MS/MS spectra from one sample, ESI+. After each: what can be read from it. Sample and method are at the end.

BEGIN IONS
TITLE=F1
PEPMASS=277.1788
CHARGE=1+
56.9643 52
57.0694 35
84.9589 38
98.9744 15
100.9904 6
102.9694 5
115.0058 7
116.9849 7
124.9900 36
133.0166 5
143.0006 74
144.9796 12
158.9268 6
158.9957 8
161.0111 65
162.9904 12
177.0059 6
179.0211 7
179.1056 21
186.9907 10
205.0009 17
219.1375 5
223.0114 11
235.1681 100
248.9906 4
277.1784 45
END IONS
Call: Probably not a sample metabolite as such: calcium adduct ion, CaC11H29N2O3+. Retention 1.9 min.

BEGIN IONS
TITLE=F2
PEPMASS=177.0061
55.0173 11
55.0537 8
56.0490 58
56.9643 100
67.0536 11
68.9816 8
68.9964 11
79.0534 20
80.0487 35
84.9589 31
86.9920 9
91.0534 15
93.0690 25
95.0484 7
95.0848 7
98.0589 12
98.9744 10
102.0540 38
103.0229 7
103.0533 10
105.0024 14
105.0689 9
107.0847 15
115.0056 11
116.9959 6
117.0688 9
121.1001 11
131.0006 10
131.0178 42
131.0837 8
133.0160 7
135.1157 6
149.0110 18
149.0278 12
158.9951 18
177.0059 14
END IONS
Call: Probably not a sample metabolite as such: calcium adduct ion, CaC4H9O5+. Retention 2.0 min.

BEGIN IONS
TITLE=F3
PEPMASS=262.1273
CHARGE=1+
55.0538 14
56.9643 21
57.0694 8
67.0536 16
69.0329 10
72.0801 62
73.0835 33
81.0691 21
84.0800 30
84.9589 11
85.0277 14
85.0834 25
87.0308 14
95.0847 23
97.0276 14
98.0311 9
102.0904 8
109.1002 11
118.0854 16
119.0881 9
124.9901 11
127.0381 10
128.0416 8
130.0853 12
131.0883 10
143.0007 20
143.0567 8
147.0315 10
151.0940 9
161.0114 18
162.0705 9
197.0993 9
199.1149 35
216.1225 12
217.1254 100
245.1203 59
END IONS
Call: The ion is C11H20NO6+. A better scan would help confirm this. Much of the strong signal is not assigned to this ion. Retention 2.0 min.

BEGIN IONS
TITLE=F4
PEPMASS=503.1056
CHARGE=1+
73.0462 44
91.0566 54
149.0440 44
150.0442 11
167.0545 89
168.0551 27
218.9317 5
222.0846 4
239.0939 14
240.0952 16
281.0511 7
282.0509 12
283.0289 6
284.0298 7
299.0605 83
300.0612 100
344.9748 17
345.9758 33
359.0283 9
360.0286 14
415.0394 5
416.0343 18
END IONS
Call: Likely siloxane background ion. Retention 2.0 min.

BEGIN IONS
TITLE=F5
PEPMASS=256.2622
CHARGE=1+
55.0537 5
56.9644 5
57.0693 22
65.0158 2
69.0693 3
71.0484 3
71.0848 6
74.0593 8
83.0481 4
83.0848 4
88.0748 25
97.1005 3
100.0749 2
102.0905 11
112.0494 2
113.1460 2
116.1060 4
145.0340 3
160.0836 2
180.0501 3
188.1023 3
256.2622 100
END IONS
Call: [M+H]+ of C16H33NO; probably Palmitamide, CCCCCCCCCCCCCCCC(N)=O or a near isomer. Likely class: Fatty Acyls. Retention 2.0 min.
Structure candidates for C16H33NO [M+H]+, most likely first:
Palmitamide, CCCCCCCCCCCCCCCC(N)=O, p=85%
other, p=15%
Peak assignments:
m/z 55.0537 C4H7+
m/z 57.0693 C4H9+
m/z 69.0693 C5H9+
m/z 71.0484 C4H7O+
m/z 71.0848 C5H11+
m/z 74.0593 C3H8NO+
m/z 83.0481 C5H7O+
m/z 83.0848 C6H11+
m/z 88.0748 C4H10NO+
m/z 97.1005 C7H13+
m/z 100.0749 C5H10NO+
m/z 102.0905 C5H12NO+
m/z 116.1060 C6H14NO+
m/z 256.2622 C16H34NO+ precursor

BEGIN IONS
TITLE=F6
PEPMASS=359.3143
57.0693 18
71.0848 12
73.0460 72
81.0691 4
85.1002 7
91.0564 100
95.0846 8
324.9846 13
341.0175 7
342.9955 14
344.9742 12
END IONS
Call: The ion is C21H43O4+. Much of the strong signal is not assigned to this ion. Retention 1.9 min.

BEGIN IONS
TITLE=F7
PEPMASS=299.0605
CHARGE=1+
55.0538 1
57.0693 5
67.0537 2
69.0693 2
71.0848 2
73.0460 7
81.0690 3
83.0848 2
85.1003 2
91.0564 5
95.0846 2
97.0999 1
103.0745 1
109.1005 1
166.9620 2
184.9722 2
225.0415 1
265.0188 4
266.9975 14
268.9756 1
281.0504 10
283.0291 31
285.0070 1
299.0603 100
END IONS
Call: Small ions: 95.0846 C7H11+, 85.1003 C6H13+, 83.0848 C6H11+, 81.0690 C6H9+, 71.0848 C5H11+, 69.0693 C5H9+, 67.0537 C5H7+, 57.0693 C4H9+. Retention 1.9 min.

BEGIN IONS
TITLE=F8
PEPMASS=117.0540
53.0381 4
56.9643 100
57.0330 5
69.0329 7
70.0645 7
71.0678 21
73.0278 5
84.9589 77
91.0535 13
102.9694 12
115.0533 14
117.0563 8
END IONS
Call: Best ion formula, uncertain: C5H9O3+. This spectrum alone may not be enough to confirm it. Much of the strong signal is not assigned to this ion. Retention 1.9 min.

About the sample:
Source: Homo sapiens
Acquired on: Orbitrap Fusion Lumos
Sample metadata: method: C18 HSS T3, positive mode; material: plasma (NIST RM 8231 suite); group: suite 3 material A; extract: cold ethanol protein precipitation
Project: RM 8231 Frozen Human Plasma Suite for Metabolomics (Fusion Lumos)
